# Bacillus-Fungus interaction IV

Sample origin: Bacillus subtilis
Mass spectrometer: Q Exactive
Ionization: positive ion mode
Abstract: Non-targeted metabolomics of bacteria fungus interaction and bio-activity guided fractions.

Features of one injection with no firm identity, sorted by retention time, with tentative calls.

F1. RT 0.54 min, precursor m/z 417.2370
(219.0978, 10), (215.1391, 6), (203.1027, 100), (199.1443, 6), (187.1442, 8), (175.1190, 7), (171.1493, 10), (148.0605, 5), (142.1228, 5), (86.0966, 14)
Low-mass fragments fit 86.0966 C5H12N+. Tentative formulas, best first: C23H33N2O5+ 0.24.

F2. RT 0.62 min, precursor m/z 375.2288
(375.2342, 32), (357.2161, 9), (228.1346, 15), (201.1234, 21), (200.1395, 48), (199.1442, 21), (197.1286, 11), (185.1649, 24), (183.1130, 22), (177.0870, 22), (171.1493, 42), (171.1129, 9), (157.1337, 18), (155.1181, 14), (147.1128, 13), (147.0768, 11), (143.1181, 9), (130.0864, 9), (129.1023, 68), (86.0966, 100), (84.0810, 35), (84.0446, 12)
Low-mass fragments fit 157.1337 C8H17N2O+, 155.1181 C8H15N2O+, 147.1128 C6H15N2O2+, 147.0768 C5H11N2O3+, 143.1181 C7H15N2O+, 130.0864 C6H12NO2+, 86.0966 C5H12N+, 84.0810 C5H10N+, 84.0446 C4H6NO+.

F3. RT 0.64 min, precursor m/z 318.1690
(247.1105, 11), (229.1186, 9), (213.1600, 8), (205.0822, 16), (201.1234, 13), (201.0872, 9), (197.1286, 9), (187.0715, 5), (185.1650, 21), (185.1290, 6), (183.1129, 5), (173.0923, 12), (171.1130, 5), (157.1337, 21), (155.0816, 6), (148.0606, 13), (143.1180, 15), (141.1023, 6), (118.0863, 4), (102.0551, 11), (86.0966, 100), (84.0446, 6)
Ion C13H24N3O6+, likely [M+H]+ of C13H23N3O6; structure open. Estimated probability 0.71.
Peaks: 229.1186 C10H17N2O4+ (loss of C3H7NO2); 213.1600 C11H21N2O2+; 205.0822 C7H13N2O5+; 201.1234 C9H17N2O3+; 201.0872 C8H13N2O4+; 197.1286 C10H17N2O2+; 187.0715 C7H11N2O4+; 185.1650 C10H21N2O+; 185.1290 C9H17N2O2+; 183.1129 C9H15N2O2+; 173.0923 C7H13N2O3+; 171.1130 C8H15N2O2+; 157.1337 C8H17N2O+; 155.0816 C7H11N2O2+; 148.0606 C5H10NO4+; 143.1180 C7H15N2O+; 141.1023 C7H13N2O+; 118.0863 C5H12NO2+; 102.0551 C4H8NO2+; 86.0966 C5H12N+; 84.0446 C4H6NO+

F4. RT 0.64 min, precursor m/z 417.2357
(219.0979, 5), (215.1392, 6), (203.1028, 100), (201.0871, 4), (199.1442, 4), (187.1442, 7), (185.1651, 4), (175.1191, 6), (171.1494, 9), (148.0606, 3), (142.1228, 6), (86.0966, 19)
Low-mass fragments fit 86.0966 C5H12N+. Tentative formulas, best first: C18H33N4O7+ 0.23.

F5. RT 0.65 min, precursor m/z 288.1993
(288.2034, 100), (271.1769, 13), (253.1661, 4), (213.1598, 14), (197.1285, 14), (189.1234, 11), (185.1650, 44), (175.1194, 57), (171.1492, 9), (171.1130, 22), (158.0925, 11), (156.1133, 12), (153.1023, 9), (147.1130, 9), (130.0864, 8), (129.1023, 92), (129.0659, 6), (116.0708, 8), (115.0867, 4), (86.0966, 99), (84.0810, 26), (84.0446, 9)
Low-mass fragments fit 147.1130 C6H15N2O2+, 130.0864 C6H12NO2+, 116.0708 C5H10NO2+, 86.0966 C5H12N+, 84.0810 C5H10N+, 84.0446 C4H6NO+.

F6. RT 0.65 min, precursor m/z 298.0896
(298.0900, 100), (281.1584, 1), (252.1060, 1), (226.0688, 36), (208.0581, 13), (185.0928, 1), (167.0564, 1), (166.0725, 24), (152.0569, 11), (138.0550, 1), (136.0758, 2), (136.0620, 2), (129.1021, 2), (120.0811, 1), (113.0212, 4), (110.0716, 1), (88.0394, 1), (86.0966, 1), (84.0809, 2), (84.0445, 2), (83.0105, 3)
Ion C11H17NNaO7+, likely [M+Na]+ of C11H17NO7; structure open. Estimated probability 0.83.
Peaks: 298.0900 precursor; 226.0688 C8H13NNaO5+ (loss of C3H4O2); 208.0581 C8H11NNaO4+ (loss of C3H6O3); 136.0758 C8H10NO+; 113.0212 C3H6NaO3+; 84.0809 C5H10N+; 84.0445 C4H6NO+; 83.0105 C2H4NaO2+
Possible structures for C11H17NO7 [M+Na]+ (probability): CC(O)=NC1C2OCC(O2)C(O)C1OC(C)C(=O)O, p=0.25; CC(=O)NC1C2COC(O2)C(O)C1OC(C)C(=O)O, p=0.10; C=CC(=O)OC(C(C=O)NC(C)=O)C(O)C(O)CO, p=0.05; none of these, p=0.60

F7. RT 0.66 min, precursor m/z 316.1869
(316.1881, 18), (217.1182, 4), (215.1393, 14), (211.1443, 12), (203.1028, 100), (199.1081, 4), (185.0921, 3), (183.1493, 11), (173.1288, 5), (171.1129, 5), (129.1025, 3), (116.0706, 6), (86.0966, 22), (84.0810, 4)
[M+H]+ of C14H25N3O5; a weak lead is Ile-Pro-Ser, CCC(C)C(N)C(=O)N1CCCC1C(=O)NC(CO)C(=O)O or something close to it. Class: Polypeptides. Estimated probability 0.52.
Peaks: 316.1881 precursor; 215.1393 C10H19N2O3+; 211.1443 C11H19N2O2+; 203.1028 C8H15N2O4+; 183.1493 C10H19N2O+; 173.1288 C8H17N2O2+; 171.1129 C8H15N2O2+; 116.0706 C5H10NO2+; 86.0966 C5H12N+
Possible structures for C14H25N3O5 [M+H]+ (probability): Ile-Pro-Ser, CCC(C)C(N)C(=O)N1CCCC1C(=O)NC(CO)C(=O)O, p=0.25; Leu-Pro-Ser, CC(C)CC(N)C(=O)N1CCCC1C(=O)NC(CO)C(=O)O, p=0.20; none of these, p=0.55

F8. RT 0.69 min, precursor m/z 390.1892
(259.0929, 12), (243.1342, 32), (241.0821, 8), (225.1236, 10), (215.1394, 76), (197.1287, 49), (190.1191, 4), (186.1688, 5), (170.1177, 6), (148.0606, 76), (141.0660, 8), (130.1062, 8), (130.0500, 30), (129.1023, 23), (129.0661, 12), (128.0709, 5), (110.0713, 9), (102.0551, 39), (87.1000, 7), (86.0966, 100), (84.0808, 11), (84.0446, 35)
[M+H]+ of C16H27N3O8; a weak lead is Glu-Leu-Glu, CC(C)CC(NC(=O)C(N)CCC(=O)O)C(=O)NC(CCC(=O)O)C(=O)O or something close to it. Class: Polypeptides. Estimated probability 0.61.
Peaks: 259.0929 C10H15N2O6+; 243.1342 C11H19N2O4+; 241.0821 C10H13N2O5+; 225.1236 C11H17N2O3+; 215.1394 C10H19N2O3+; 197.1287 C10H17N2O2+; 190.1191 C7H16N3O3+; 170.1177 C9H16NO2+; 148.0606 C5H10NO4+; 141.0660 C6H9N2O2+; 130.0500 C5H8NO3+; 129.1023 C6H13N2O+; 129.0661 C5H9N2O2+; 128.0709 C6H10NO2+; 110.0713 C5H8N3+; 102.0551 C4H8NO2+; 86.0966 C5H12N+; 84.0808 C5H10N+; 84.0446 C4H6NO+
Possible structures for C16H27N3O8 [M+H]+ (probability): Glu-Leu-Glu, CC(C)CC(NC(=O)C(N)CCC(=O)O)C(=O)NC(CCC(=O)O)C(=O)O, p=0.61; Glu-Ile-Glu, CCC(C)C(NC(=O)C(N)CCC(=O)O)C(=O)NC(CCC(=O)O)C(=O)O, p=0.04; none of these, p=0.35
